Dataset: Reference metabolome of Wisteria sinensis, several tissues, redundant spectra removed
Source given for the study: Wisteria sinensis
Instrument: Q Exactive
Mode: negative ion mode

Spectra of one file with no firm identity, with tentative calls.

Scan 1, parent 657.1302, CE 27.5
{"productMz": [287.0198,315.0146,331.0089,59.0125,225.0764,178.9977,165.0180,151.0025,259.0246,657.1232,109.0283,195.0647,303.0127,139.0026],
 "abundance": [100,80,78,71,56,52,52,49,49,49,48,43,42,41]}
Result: Assigned ions: 259.0246 C13H7O6-, 225.0764 C11H13O5-. C27H29O19-; most likely C27H30O19 as [M-H]-. No structure assigned.

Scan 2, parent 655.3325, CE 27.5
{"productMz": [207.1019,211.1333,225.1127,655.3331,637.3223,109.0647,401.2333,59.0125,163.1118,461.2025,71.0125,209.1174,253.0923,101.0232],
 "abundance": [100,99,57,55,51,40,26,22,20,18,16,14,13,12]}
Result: Precursor loses H2O to 637.3223. Fragments: 637.3223 C33H49O12-, 225.1127 C12H17O4-, 211.1333 C12H19O3-, 207.1019 C12H15O3-. C33H51O13-; most likely C33H52O13 as [M-H]-. No structure assigned. Estimated probability 0.81.

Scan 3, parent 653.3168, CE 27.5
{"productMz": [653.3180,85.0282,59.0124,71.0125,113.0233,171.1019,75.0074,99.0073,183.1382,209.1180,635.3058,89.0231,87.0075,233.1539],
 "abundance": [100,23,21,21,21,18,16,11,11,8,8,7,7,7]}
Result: Precursor loses H2O to 635.3058.

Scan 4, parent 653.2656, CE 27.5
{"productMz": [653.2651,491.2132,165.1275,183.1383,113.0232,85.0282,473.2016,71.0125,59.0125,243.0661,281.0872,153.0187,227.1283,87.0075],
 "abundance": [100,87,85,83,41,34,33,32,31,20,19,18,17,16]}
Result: Precursor loses C6H10O5 to 491.2132, C6H12O6 to 473.2016.

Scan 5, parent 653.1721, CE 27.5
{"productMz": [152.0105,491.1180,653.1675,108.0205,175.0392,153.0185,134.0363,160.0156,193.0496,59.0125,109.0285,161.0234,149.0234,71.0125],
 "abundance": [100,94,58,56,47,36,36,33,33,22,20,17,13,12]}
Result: Small ions: 108.0205 C4H2N3O-.

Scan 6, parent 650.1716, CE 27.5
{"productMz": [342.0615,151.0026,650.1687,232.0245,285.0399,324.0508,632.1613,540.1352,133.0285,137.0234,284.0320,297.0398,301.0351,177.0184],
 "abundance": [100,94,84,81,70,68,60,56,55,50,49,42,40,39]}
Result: Precursor loses H2O to 632.1613.

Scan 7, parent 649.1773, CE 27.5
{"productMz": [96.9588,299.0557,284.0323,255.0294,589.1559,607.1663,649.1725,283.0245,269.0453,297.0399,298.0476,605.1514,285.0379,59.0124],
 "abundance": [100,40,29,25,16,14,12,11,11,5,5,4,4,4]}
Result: Precursor loses C2H2O to 607.1663, C2H4O2 to 589.1559. Ion formula C30H33O16-; adduct and structure open. Likely class: Flavonoids. Estimated probability 1.00.

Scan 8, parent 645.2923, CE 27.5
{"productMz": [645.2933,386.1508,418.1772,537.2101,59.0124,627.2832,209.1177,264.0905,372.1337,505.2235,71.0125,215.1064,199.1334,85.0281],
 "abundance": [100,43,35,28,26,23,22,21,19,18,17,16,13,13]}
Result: Precursor loses H2O to 627.2832.
